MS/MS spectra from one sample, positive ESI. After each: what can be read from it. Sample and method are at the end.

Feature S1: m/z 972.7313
(264.225 55)
(384.397 34)
(618.680 82)
(630.676 999)
(632.682 101)
(648.657 810) C47H84+•
(649.307 23)
(792.724 54) C53H94NO3+
(810.716 365) C49H96NO7+
Result: The ion is C54H102NO13+. This scan alone may not settle the call. (p = 0.98). RT = 55.5 min

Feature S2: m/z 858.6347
(184.018 30)
(385.266 205)
(474.368 999) C26H53NO4P+
(475.013 41)
(717.680 53)
(840.709 110)
Result: The ion is C51H89NO7P+. This scan alone may not settle the call. (p = 0.96). RT = 55.6 min

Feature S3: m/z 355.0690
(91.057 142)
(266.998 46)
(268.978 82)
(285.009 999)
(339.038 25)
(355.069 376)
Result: Likely siloxane background ion. (p = 0.95). RT = 55.0 min

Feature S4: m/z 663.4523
(439.203 167) C26H32O4P+
(495.265 999) C30H40O4P+
(551.328 544) C34H48O4P+
(607.390 159) C38H56O4P+ loss of C4H8
(663.452 28) C42H64O4P+ (precursor)
Result: Likely Tris(2,4-di-tert-butylphenyl)phosphate, CC(C)(C)c1ccc(OP(=O)(Oc2ccc(C(C)(C)C)cc2C(C)(C)C)Oc2ccc(C(C)(C)C)cc2C(C)(C)C)c(C(C)(C)C)c1 or a close isomer (C42H63O4P, [M+H]+). (p = 0.75). RT = 55.1 min.
Possible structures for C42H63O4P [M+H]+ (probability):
- Tris(2,4-di-tert-butylphenyl)phosphate, CC(C)(C)c1ccc(OP(=O)(Oc2ccc(C(C)(C)C)cc2C(C)(C)C)Oc2ccc(C(C)(C)C)cc2C(C)(C)C)c(C(C)(C)C)c1 0.40
- tris(3,5-ditert-butylphenyl) phosphate, CC(C)(C)c1cc(OP(=O)(Oc2cc(C(C)(C)C)cc(C(C)(C)C)c2)Oc2cc(C(C)(C)C)cc(C(C)(C)C)c2)cc(C(C)(C)C)c1 0.04
- other 0.56

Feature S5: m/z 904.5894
(184.060 224) C8H10NO4+
(185.152 29)
(283.222 45)
(297.237 30)
(309.270 999)
(310.309 32)
(335.318 45)
(337.232 26)
(353.411 48)
(603.596 153)
(604.590 34)
(605.732 230)
(622.053 28)
(631.532 40)
(667.618 35)
(701.521 30)
(719.832 30)
(720.729 57)
(721.727 85)
(740.070 35)
(746.148 27)
(763.799 54)
(768.640 217)
(773.438 89)
(782.742 53)
(784.667 45)
(786.964 33)
(787.776 55)
(818.524 42)
(819.662 59)
(822.727 99)
(830.758 28)
(843.365 30)
(845.784 63)
(886.834 125)
(887.820 365)
Result: Tentative composition C47H87NO13P+. (p = 0.58). RT = 55.1 min

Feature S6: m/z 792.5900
(184.044 815)
(184.973 109)
(186.035 33)
(262.241 168)
(264.245 108)
(406.353 41)
(521.587 39)
(552.464 25)
(600.648 27)
(605.604 67) C44H77+
(606.643 99)
(607.615 499) C44H79+
(608.257 23)
(612.681 559)
(614.679 73)
(630.672 186)
(651.600 999)
(667.700 27)
(733.592 106) C45H82O5P+ loss of CHNO2
(749.617 36)
(774.642 37)
Result: Likely formula C46H82NO7P ([M+H]+, ion C46H83NO7P+). Likely class: Glycerophospholipids. This scan alone may not settle the call. (p = 0.73). RT = 55.3 min

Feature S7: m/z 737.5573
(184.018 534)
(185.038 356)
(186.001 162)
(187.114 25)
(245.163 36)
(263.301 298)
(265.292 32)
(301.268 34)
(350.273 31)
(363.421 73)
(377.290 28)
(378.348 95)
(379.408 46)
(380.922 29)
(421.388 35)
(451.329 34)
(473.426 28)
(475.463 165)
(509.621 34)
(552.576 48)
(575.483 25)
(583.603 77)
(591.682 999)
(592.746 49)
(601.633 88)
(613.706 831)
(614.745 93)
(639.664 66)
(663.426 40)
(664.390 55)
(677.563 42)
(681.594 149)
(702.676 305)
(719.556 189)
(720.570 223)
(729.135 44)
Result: Tentative composition C42H78N2O6P+. This scan alone may not settle the call. Some main peaks are unassigned, so the spectrum may be mixed. RT = 55.3 min

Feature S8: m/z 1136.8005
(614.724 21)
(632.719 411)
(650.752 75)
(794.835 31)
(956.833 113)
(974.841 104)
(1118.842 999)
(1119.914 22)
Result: Tentative composition C60H114NO18+. This scan alone may not settle the call. Some main peaks are unassigned, so the spectrum may be mixed. RT = 55.6 min

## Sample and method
Sample origin: Homo sapiens
Acquired on: LTQ Orbitrap Velos
Preparation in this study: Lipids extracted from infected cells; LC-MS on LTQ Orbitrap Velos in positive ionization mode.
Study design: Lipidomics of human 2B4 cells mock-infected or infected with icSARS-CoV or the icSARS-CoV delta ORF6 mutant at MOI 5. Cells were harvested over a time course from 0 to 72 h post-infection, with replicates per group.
This injection: dose: MOI 5; strain: 2B4; material: cells; time: 60 h post-infection; treatment: mock infection; method: lipidomics, positive ionization, LTQ Orbitrap Velos
Project: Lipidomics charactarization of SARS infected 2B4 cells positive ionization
Tags: proteomics
